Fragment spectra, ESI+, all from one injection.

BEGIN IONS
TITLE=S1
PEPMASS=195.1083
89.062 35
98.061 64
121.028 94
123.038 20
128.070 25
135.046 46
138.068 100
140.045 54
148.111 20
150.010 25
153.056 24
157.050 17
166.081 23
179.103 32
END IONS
The ion at 98.061 would be the monomer if this is a proton-bound dimer. Retention time: 2.1 min.

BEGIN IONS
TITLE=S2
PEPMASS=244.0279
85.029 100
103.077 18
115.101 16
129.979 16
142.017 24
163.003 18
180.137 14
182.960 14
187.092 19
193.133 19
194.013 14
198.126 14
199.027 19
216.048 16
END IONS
Low-mass fragments fit 85.029 C4H5O2+. Ranked ion formulas (unconfirmed): C9H10NO5S+, score 0.14. Retention time: 2.1 min.

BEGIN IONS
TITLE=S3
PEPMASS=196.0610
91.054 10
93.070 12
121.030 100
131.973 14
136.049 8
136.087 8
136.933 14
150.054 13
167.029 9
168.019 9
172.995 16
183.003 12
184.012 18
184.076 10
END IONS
Ion formula C9H10NO4+; adduct and structure open. This scan alone may not settle the call. Some main peaks are unassigned, so the spectrum may be mixed. Retention time: 2.1 min.

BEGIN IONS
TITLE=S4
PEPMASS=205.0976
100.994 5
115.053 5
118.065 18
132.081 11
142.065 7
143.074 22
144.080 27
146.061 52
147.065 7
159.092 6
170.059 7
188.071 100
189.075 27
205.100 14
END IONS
Likely Tryptophan, NC(Cc1c[nH]c2ccccc12)C(=O)O (C11H12N2O2, [M+H]+). Class: Indoles and derivatives. Retention time: 2.2 min.
Structure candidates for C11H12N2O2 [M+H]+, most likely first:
Tryptophan, NC(Cc1c[nH]c2ccccc12)C(=O)O: 81%
not listed: 19%
Peaks:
118.065: C8H8N+ (*c1c[nH]c2ccccc12)
132.081: C9H10N+ (*Cc1c[nH]c2ccccc12)
142.065: C10H8N+ (CH5NO2 lost)
144.080: C10H10N+ (CH3NO2 lost)
146.061: C9H8NO+ (C2H5NO lost)
159.092: C10H11N2+ tryptophan immonium
188.071: C11H10NO2+ (NH3 lost)

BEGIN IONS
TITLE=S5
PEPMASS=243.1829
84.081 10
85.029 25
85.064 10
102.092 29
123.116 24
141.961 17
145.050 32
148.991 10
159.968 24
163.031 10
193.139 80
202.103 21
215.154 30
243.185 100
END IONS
Low-mass fragments fit 102.092 C5H12NO+, 84.081 C5H10N+. Retention time: 2.2 min.

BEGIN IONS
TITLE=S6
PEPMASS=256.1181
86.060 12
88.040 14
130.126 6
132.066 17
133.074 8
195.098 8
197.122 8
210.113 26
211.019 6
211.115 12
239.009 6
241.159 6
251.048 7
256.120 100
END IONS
Losses from the precursor: CH2O2 to 210.113. Ranked ion formulas (unconfirmed): C12H18NO5+, score 0.86. Top candidate: [M+H]+ of C12H17NO5. Under C12H18NO5+: fragment formulas: 210.113 C11H16NO3+, 132.066 C5H10NO3+, 88.040 C3H6NO2+, 86.060 C4H8NO+. Retention time: 2.3 min.

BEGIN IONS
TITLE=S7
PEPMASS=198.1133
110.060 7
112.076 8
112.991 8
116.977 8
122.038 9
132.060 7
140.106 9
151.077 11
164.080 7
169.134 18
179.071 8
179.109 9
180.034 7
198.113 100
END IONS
Tentative composition C10H16NO3+. May be an in-source fragment. Retention time: 2.3 min.

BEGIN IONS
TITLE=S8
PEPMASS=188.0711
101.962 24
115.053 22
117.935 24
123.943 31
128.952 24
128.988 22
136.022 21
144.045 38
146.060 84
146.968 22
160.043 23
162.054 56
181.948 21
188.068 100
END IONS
Losses from the precursor: C2H2O to 146.060. Low-mass fragments fit 146.060 C9H8NO+. Retention time: 2.3 min.

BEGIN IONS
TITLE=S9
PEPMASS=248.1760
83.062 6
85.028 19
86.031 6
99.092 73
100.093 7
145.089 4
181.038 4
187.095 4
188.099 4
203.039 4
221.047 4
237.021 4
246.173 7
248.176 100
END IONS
Tentative composition C14H22N3O+. Retention time: 2.3 min.
Structure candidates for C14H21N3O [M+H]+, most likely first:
N-(2,6-dimethylphenyl)-2-piperazin-1-ylacetamide, Cc1cccc(C)c1NC(=O)CN1CCNCC1: 44%
not listed: 56%
Peaks:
99.092: C5H11N2+

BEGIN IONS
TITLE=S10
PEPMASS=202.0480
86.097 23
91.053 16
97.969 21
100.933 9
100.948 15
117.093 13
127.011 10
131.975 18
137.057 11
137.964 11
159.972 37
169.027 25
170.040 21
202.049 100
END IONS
No confident match or formula. Retention time: 2.3 min.

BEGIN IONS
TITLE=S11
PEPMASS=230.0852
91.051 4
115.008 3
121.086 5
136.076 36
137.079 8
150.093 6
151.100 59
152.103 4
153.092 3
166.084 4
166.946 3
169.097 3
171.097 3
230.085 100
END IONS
C10H16NO3S+; most likely C10H15NO3S as [M+H]+. No structure assigned. This scan alone may not settle the call. Retention time: 2.4 min.
Peaks:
121.086: C5H13O3+
136.076: C8H10NO+ (C2H6O2S lost)
151.100: C9H13NO+•
230.085: C10H16NO3S+ (precursor)

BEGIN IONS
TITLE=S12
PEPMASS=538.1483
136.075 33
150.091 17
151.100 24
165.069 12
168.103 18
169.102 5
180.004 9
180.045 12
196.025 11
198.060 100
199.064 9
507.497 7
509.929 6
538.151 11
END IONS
Tentative composition C23H28N3O10S+. This scan alone may not settle the call. Retention time: 2.4 min.

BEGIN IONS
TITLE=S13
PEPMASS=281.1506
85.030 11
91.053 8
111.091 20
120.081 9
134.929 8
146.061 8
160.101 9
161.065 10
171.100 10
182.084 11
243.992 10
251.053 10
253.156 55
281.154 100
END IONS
Losses from the precursor: CO to 253.156. Low-mass fragments fit 120.081 C8H10N+. Commonly read as 120.081 (phenylalanine immonium), though other structures fit. Retention time: 2.4 min.

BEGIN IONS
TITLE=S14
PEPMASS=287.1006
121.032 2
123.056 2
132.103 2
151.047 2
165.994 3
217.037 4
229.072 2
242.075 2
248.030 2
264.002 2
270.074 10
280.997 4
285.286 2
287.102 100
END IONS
Tentative composition C13H16N2NaO4+. This scan alone may not settle the call. Retention time: 2.4 min.

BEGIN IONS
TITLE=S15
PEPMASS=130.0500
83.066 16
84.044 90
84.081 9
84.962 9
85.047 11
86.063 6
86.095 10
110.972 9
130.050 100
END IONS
C5H8NO3+; most likely C5H7NO3 as [M+H]+. No structure assigned. This scan alone may not settle the call. Retention time: 2.5 min.
Structure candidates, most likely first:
Pyroglutamic acid, O=C1CCC(C(=O)O)N1 as [M+H]+: 20%
4-hydroxy-2,3-dihydro-1H-pyrrole-2-carboxylic acid, O=C(O)C1CC(O)=CN1 as [M+H]+: 7%
glutamic acid, NC(CCC(=O)O)C(=O)O as [M+H-H2O]+: 4%
3,4-dihydro-2H-1,4-oxazine-3-carboxylic acid, O=C(O)C1COC=CN1 as [M+H]+: 4%
not listed: 65%
Peaks:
84.044: C4H6NO+ (CH2O2 lost)
130.050: C5H8NO3+ (precursor)

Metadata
Species: Homo sapiens
Instrument: maXis 4G
Preparation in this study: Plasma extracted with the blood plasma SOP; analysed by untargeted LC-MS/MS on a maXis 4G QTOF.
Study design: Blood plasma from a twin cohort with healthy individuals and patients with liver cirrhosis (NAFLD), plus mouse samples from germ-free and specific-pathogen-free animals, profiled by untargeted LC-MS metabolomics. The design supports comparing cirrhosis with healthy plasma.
Material: blood plasma
Clinical group: healthy
Data set: Nobel twin study blood plasma
Accession: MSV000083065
